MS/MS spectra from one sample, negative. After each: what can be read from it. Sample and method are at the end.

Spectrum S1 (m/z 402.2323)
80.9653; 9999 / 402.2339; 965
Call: Tentative composition C20H36NO5S-. Elutes at 0.8 min. CE 77.
Peak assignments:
  80.9653 HO3S-
  402.2339 precursor

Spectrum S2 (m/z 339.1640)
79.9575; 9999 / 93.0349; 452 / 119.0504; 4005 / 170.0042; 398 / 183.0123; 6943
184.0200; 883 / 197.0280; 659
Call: C18H27O4S-; most likely C18H28O4S as [M-H]-. No structure assigned. Class: Benzene and substituted derivatives. The spectrum may be mixed. Elutes at 0.8 min. CE 77.
Peak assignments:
  93.0349 C6H5O-
  119.0504 C8H7O-
  183.0123 C8H7O3S-
  197.0280 C9H9O3S-

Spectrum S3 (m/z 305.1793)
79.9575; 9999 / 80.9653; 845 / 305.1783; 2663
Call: Tentative composition C15H29O4S-. The spectrum may be mixed. Elutes at 0.8 min. CE 77.
Peak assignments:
  80.9653 HO3S-
  305.1783 precursor

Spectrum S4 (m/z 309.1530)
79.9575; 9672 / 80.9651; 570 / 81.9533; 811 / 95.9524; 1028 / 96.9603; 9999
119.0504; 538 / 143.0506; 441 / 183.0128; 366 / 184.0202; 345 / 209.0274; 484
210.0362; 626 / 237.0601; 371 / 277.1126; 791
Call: Probably not a sample metabolite as such: copper adduct ion, CuC17H28N-. The spectrum may be mixed. Elutes at 0.8 min. CE 77.

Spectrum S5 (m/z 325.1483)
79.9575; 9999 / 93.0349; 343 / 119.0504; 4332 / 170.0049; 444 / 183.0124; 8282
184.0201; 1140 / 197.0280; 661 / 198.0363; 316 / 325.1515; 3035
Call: Tentative composition C17H25O4S-. The spectrum may be mixed. Elutes at 0.8 min. CE 77.
Peak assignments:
  119.0504 C8H7O-
  183.0124 C8H7O3S-
  184.0201 C8H8O3S-•
  197.0280 C9H9O3S-
  325.1515 precursor

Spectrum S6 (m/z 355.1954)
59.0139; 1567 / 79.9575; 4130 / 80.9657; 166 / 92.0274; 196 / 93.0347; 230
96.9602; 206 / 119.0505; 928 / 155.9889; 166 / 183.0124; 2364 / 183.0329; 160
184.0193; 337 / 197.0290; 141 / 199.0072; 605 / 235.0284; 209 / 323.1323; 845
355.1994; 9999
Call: Tentative formulas, best first: C19H31O4S- (68% of fragment height). Under C19H31O4S-: fragments: 199.0072 C8H7O4S-, 183.0124 C8H7O3S-, 119.0505 C8H7O-, 96.9602 HO4S-, 93.0347 C6H5O-, 80.9657 HO3S-, 59.0139 C2H3O2-. Elutes at 0.9 min. CE 77.

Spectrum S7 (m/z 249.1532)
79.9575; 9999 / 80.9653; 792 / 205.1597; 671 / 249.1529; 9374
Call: Tentatively 1-dodecanesulfonic acid, CCCCCCCCCCCCS(=O)(=O)O or a related isomer (C12H26O3S, [M-H]-). Class: Organic sulfonic acids and derivatives. Elutes at 0.9 min. CE 77.
Possible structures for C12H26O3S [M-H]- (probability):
  1-dodecanesulfonic acid, CCCCCCCCCCCCS(=O)(=O)O 0.56
  2-methylundecane-1-sulfonic acid, CCCCCCCCCC(C)CS(=O)(=O)O 0.07
  2-ethyldecane-1-sulfonic acid, CCCCCCCCC(CC)CS(=O)(=O)O 0.04
  not listed 0.33
Peak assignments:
  80.9653 HO3S-
  249.1529 precursor

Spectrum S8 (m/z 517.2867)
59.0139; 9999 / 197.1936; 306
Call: Tentative composition C22H45O13-. Elutes at 0.9 min. CE 77.
Possible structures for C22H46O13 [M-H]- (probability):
  OCCOCC(COCCO)(COCCO)COCC(COCCO)(COCCO)COCCO 0.12
  not listed 0.88
Peak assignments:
  59.0139 C2H3O2-

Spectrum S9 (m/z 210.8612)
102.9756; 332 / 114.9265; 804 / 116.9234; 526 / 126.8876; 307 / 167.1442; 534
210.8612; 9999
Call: Likely inorganic or metal-containing ion. Elutes at 1.1 min. CE 77.

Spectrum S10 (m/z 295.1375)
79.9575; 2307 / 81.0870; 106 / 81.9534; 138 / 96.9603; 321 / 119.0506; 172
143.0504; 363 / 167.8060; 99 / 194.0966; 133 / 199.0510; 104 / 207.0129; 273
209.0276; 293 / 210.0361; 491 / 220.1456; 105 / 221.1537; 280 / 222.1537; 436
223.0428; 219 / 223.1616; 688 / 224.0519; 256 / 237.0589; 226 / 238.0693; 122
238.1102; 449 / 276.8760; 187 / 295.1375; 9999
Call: Tentative formulas, best first: C16H23O3S- (43% of fragment height). Top candidate: [M-H]- of C16H24O3S. Under C16H23O3S-: fragments: 237.0589 C12H13O3S-, 223.0428 C11H11O3S-, 209.0276 C10H9O3S-, 143.0504 C10H7O-, 119.0506 C8H7O-. Elutes at 1.5 min. CE 77.

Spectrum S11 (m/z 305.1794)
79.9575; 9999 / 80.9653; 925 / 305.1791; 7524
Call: Tentative composition C15H29O4S-. Elutes at 1.5 min. CE 77.
Peak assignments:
  80.9653 HO3S-
  305.1791 precursor

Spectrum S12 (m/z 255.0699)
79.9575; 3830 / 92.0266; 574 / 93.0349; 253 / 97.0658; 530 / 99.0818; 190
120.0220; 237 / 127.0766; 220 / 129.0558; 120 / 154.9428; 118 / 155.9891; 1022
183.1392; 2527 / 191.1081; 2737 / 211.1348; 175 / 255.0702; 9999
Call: Tentative composition C12H15O4S-. The spectrum may be mixed. Elutes at 1.5 min. CE 77.
Peak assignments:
  92.0266 C6H4O-•
  93.0349 C6H5O-
  97.0658 C6H9O-
  99.0818 C6H11O-
  127.0766 C7H11O2-
  155.9891 C6H4O3S-•
  191.1081 C12H15O2- (loss of O2S)
  255.0702 precursor

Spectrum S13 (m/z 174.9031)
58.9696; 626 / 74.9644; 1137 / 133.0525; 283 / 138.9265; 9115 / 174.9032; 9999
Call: Tentative composition C2HCl2O3S-. Elutes at 1.5 min. CE 77.
Possible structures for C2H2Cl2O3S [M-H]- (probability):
  2-chlorosulfonylacetyl chloride, O=C(Cl)CS(=O)(=O)Cl 0.46
  not listed 0.54
Peak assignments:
  58.9696 C2Cl-
  74.9644 C2ClO- (loss of HClO2S)
  138.9265 C2ClO3S- (loss of HCl)
  174.9032 precursor

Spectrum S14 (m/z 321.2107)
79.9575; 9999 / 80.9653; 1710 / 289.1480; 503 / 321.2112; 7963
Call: Tentative composition C16H33O4S-. Elutes at 1.6 min. CE 77.
Possible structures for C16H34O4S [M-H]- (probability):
  hexadecan-2-yl hydrogen sulfate, CCCCCCCCCCCCCCC(C)OS(=O)(=O)O 0.26
  2-hexyldecyl hydrogen sulfate, CCCCCCCCC(CCCCCC)COS(=O)(=O)O 0.05
  hexadecan-4-yl hydrogen sulfate, CCCCCCCCCCCCC(CCC)OS(=O)(=O)O 0.04
  Hexadecyl sulfate, CCCCCCCCCCCCCCCCOS(=O)(=O)O 0.03
  1-hydroxyhexadecane-1-sulfonic acid, CCCCCCCCCCCCCCCC(O)S(=O)(=O)O 0.03
  not listed 0.59
Peak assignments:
  80.9653 HO3S-
  321.2112 precursor

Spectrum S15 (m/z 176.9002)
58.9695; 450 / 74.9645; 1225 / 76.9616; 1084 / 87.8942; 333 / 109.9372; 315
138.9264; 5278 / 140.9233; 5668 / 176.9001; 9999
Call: Likely inorganic or metal-containing ion. Elutes at 1.6 min. CE 77.

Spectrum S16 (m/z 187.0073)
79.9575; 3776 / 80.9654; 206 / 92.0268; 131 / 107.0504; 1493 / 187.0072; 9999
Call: [M-H]- of C7H8O4S, probably p-Cresol sulfate, Cc1ccc(OS(=O)(=O)O)cc1. Elutes at 1.6 min. CE 77.
Possible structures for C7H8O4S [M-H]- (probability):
  p-Cresol sulfate, Cc1ccc(OS(=O)(=O)O)cc1 0.71
  o-cresol sulfate, Cc1ccccc1OS(=O)(=O)O 0.05
  not listed 0.24
Peak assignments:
  80.9654 HO3S-
  107.0504 C7H7O- (piece *Oc1ccc(C)cc1)
  187.0072 precursor

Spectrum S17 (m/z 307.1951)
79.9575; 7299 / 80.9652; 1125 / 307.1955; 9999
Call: Tentatively 15-hydroxypentadecane-6-sulfonic acid, CCCCCC(CCCCCCCCCO)S(=O)(=O)O or a related isomer (C15H32O4S, [M-H]-). Class: Fatty Acyls. Elutes at 1.6 min. CE 77.
Possible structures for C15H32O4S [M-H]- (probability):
  15-hydroxypentadecane-6-sulfonic acid, CCCCCC(CCCCCCCCCO)S(=O)(=O)O 0.14
  15-hydroxypentadecane-7-sulfonic acid, CCCCCCC(CCCCCCCCO)S(=O)(=O)O 0.09
  1-hydroxypentadecane-7-sulfonic acid, CCCCCCCCC(CCCCCCO)S(=O)(=O)O 0.08
  1-hydroxypentadecane-6-sulfonic acid, CCCCCCCCCC(CCCCCO)S(=O)(=O)O 0.08
  1-hydroxypentadecane-5-sulfonic acid, CCCCCCCCCCC(CCCCO)S(=O)(=O)O 0.07
  not listed 0.54
Peak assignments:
  80.9652 HO3S-
  307.1955 precursor

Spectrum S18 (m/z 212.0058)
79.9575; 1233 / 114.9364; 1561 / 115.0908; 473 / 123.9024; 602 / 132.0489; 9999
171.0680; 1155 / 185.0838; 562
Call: Tentative composition C5H10NO4S2-. Elutes at 1.6 min. CE 77.
Peak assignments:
  132.0489 C5H10NOS- (loss of SO3)

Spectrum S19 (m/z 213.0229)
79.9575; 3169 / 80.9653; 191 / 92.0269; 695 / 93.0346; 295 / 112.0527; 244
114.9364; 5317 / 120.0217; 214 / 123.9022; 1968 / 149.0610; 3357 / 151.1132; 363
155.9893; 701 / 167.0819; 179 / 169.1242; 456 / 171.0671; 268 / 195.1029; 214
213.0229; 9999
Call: Tentative composition C9H9O4S-. Elutes at 1.6 min. CE 77.
Peak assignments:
  92.0269 C6H4O-•
  93.0346 C6H5O-
  149.0610 C9H9O2- (loss of O2S)
  155.9893 C6H4O3S-•
  213.0229 precursor

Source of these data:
Source: Escherichia coli
Acquired on: Thermo Orbitrap Exploris 240
Treatment: untreated growth control
Material: bacterial cell pellet
Time: 0 h
Strain: clinical isolate
Dataset: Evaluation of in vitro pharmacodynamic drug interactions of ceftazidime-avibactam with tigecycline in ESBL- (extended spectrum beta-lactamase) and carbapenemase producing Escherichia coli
